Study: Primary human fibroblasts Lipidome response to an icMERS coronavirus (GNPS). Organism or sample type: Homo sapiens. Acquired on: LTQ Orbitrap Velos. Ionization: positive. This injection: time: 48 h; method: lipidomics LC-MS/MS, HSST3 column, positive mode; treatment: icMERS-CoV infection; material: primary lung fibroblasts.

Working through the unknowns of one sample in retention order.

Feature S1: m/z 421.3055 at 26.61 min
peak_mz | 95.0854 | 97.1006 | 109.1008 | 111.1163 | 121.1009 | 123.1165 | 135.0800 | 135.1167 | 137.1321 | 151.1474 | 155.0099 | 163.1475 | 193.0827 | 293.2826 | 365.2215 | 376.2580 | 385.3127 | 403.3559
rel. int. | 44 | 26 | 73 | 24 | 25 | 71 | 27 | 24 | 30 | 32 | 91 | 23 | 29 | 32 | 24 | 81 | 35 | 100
Fragments with one fitting formula: 163.1475 C12H19+, 151.1474 C11H19+, 137.1321 C10H17+, 135.1167 C10H15+, 123.1165 C9H15+, 121.1009 C9H13+, 111.1163 C8H15+, 109.1008 C8H13+, 97.1006 C7H13+, 95.0854 C7H11+. No confident formula. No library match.

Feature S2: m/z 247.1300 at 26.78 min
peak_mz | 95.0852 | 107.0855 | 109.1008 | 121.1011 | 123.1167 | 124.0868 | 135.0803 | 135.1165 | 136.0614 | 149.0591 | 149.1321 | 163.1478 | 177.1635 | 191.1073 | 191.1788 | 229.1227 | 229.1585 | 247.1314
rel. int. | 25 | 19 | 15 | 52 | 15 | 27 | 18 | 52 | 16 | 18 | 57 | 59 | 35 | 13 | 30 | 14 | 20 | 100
Fragments with one fitting formula: 163.1478 C12H19+, 149.1321 C11H17+, 135.1165 C10H15+, 123.1167 C9H15+, 121.1011 C9H13+, 109.1008 C8H13+, 107.0855 C8H11+, 95.0852 C7H11+. No confident formula. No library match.

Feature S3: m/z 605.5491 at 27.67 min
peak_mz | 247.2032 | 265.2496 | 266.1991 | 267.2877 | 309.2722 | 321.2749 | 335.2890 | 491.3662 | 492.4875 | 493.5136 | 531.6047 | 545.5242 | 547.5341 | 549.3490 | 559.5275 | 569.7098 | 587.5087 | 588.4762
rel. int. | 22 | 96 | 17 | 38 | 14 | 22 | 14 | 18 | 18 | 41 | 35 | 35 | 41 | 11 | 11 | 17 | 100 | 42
Ion formula C39H73O4+; adduct and structure open. A better scan would help confirm this. Much of the strong signal is not assigned to this ion.

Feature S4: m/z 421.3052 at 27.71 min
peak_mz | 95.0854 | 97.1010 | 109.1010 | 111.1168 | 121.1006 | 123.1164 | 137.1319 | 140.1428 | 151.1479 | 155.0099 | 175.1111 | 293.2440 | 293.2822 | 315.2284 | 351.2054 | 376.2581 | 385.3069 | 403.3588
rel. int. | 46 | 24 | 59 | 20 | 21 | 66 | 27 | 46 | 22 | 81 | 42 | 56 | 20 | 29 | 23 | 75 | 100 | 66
Fragments with one fitting formula: 151.1479 C11H19+, 140.1428 C9H18N+, 137.1319 C10H17+, 123.1164 C9H15+, 121.1006 C9H13+, 111.1168 C8H15+, 109.1010 C8H13+, 97.1010 C7H13+, 95.0854 C7H11+. No confident formula. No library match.

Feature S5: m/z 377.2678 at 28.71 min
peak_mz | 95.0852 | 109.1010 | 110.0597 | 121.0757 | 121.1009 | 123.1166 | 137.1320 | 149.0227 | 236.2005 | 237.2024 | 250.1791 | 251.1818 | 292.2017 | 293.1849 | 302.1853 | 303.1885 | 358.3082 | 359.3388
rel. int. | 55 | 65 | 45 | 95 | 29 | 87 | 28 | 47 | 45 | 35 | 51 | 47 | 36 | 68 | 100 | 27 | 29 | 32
Ion formula probably C23H37O4+. (p = 0.60).
Peak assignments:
- m/z 302.1853 C19H26O3+•
- m/z 292.2017 C18H28O3+•
- m/z 149.0227 C8H5O3+
- m/z 137.1320 C10H17+
- m/z 123.1166 C9H15+
- m/z 121.1009 C9H13+
- m/z 109.1010 C8H13+
- m/z 95.0852 C7H11+
Structure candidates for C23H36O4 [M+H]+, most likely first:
- CC12CCCCC1CCC1C2CCC2(C)C(OC(=O)CCC(=O)O)CCC12, p=0.21
- other, p=0.79

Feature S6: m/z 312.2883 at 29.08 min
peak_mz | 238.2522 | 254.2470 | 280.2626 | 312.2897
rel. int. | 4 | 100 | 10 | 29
Ion C19H38NO2+, likely [M+H]+ of C19H37NO2; structure open. (p = 0.78).
Peak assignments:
- m/z 312.2897 C19H38NO2+ (precursor)
- m/z 280.2626 C18H34NO+
- m/z 254.2470 C16H32NO+
- m/z 238.2522 C16H32N+

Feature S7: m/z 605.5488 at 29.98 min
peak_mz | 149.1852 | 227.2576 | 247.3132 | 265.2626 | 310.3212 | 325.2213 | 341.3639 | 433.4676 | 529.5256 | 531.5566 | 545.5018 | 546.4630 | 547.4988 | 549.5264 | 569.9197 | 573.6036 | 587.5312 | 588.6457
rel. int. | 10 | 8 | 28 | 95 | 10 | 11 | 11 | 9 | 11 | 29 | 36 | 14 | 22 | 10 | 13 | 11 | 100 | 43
Ion formula C39H73O4+; adduct and structure open. A better scan would help confirm this.

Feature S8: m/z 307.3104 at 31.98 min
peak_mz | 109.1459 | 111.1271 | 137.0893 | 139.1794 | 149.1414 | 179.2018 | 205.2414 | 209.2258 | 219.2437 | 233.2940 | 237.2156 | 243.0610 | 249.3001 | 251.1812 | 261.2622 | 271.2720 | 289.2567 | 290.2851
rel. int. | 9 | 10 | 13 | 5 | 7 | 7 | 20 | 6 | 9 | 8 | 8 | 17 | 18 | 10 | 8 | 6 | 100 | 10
Ion formula probably C20H39N2+. Much of the strong signal is not assigned to this ion.

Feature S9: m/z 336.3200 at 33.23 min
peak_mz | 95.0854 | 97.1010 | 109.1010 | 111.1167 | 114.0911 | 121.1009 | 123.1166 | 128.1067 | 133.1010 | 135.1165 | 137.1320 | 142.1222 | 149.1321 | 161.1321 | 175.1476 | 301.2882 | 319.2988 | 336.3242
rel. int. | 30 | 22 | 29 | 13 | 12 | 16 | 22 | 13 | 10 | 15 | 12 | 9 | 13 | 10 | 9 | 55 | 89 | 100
Fragments with one fitting formula: 135.1165 C10H15+, 133.1010 C10H13+, 123.1166 C9H15+, 121.1009 C9H13+, 111.1167 C8H15+, 109.1010 C8H13+, 97.1010 C7H13+, 95.0854 C7H11+. No confident formula. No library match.

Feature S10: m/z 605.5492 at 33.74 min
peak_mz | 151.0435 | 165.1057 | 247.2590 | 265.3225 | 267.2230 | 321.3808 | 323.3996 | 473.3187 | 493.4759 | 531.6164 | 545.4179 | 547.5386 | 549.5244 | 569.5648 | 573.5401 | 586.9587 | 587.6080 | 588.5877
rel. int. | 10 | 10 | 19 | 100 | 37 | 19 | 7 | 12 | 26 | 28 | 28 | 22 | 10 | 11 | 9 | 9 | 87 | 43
Ion formula C39H73O4+; adduct and structure open. A better scan would help confirm this. Much of the strong signal is not assigned to this ion.

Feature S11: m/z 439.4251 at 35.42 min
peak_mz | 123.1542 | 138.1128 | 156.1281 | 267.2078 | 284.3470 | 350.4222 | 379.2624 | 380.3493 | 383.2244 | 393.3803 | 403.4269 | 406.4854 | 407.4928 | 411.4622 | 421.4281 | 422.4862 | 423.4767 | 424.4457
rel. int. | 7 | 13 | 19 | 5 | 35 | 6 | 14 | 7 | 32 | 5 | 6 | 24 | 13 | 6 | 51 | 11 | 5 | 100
Ion formula C27H55N2O2+; adduct and structure open. A better scan would help confirm this. Much of the strong signal is not assigned to this ion.

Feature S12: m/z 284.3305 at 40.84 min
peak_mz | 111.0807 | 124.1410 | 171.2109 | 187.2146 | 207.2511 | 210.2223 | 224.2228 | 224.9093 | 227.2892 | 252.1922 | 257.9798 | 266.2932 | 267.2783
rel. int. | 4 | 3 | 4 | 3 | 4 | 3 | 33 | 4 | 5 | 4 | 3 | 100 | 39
Ion formula probably C19H42N+. Much of the strong signal is not assigned to this ion.

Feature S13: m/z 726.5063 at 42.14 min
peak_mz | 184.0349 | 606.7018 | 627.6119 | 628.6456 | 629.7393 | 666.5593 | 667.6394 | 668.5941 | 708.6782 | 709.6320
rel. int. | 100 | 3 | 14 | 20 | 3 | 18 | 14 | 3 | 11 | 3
Ion formula probably C40H73NO8P+. A better scan would help confirm this.

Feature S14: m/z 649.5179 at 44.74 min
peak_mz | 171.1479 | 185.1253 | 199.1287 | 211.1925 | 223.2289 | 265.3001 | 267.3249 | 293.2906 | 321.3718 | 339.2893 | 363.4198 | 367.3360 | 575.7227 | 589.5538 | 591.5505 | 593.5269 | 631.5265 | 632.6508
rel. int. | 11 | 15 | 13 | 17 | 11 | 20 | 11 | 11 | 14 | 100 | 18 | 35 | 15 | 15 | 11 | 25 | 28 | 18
Ion formula probably C43H69O4+.

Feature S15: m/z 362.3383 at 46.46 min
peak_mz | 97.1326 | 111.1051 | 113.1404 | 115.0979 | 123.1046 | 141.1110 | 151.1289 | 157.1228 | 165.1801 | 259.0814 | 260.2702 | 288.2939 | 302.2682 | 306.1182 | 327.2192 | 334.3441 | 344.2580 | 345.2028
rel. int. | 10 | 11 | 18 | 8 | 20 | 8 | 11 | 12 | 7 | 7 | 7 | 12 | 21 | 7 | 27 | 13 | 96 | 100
Ion formula probably C24H44NO+. A better scan would help confirm this.

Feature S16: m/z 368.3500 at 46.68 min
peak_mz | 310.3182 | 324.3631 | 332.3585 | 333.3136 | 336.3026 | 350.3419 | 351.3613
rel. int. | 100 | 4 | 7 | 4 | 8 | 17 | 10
Ion formula probably C23H46NO2+. Much of the strong signal is not assigned to this ion.

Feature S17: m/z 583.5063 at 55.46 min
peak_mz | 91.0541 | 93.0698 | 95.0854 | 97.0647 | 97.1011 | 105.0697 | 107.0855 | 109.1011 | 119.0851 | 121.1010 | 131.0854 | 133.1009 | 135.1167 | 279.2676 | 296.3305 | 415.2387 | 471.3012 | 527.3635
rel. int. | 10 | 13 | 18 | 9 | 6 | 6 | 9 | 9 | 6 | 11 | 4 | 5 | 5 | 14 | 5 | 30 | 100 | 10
Fragments with one fitting formula: 121.1010 C9H13+, 119.0851 C9H11+, 109.1011 C8H13+, 107.0855 C8H11+, 105.0697 C8H9+, 97.1011 C7H13+, 95.0854 C7H11+, 93.0698 C7H9+, 91.0541 C7H7+. No confident formula. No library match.

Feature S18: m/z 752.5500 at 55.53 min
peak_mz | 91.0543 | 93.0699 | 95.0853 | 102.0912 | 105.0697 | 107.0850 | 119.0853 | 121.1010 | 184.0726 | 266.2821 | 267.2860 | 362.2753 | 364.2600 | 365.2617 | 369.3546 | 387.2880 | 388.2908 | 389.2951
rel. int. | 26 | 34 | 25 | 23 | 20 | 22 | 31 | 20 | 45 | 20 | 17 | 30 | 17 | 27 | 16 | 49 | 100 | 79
Fragments with one fitting formula: 121.1010 C9H13+, 119.0853 C9H11+, 107.0850 C8H11+, 105.0697 C8H9+, 95.0853 C7H11+, 93.0699 C7H9+, 91.0543 C7H7+. No confident formula. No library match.

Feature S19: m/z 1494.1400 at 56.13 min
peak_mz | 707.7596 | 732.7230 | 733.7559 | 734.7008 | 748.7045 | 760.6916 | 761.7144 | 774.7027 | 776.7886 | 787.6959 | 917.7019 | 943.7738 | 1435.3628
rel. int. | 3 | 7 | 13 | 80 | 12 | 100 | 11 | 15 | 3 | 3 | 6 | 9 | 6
Ion formula probably C80H164N2NaO16P2+. Another ion of the same compound would help confirm this. Much of the strong signal is not assigned to this ion.

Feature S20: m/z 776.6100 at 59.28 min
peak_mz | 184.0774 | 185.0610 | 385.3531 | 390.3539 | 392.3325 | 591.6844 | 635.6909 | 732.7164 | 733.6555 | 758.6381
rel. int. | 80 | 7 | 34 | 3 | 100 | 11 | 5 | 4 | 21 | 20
Tentatively the lipid PC 35:0 (C43H86NO8P, [M+H]+). (p = 0.51).
Peak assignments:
- m/z 392.3325 C28H42N+

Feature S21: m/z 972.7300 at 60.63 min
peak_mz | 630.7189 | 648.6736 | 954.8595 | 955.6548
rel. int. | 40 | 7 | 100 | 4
Ion formula probably C54H102NO13+. A better scan would help confirm this. Much of the strong signal is not assigned to this ion.

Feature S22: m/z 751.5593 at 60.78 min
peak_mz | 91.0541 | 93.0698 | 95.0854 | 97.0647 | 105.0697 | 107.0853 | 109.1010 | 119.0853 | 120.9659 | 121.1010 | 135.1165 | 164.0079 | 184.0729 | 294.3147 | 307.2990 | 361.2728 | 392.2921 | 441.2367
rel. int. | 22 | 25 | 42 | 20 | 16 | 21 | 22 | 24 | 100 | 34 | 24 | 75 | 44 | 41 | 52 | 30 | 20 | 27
Fragments with one fitting formula: 135.1165 C10H15+, 121.1010 C9H13+, 119.0853 C9H11+, 109.1010 C8H13+, 107.0853 C8H11+, 105.0697 C8H9+, 95.0854 C7H11+, 93.0698 C7H9+, 91.0541 C7H7+. No confident formula. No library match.

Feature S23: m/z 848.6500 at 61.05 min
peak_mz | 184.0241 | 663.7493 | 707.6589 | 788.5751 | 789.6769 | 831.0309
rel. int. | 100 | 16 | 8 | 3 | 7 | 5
Ion formula probably C50H91NO7P+. A better scan would help confirm this.

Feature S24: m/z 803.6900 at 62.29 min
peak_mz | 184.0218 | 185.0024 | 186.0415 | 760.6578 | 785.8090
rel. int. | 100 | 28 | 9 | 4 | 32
Ion formula probably C46H94N2O6P+. The selected precursor is its M+2 isotope peak.

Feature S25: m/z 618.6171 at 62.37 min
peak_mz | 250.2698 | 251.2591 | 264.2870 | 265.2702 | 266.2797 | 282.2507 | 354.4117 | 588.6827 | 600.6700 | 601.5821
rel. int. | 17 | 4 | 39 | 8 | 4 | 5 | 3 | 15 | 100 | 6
Ion formula C41H80NO2+; adduct and structure open. A better scan would help confirm this. Much of the strong signal is not assigned to this ion.
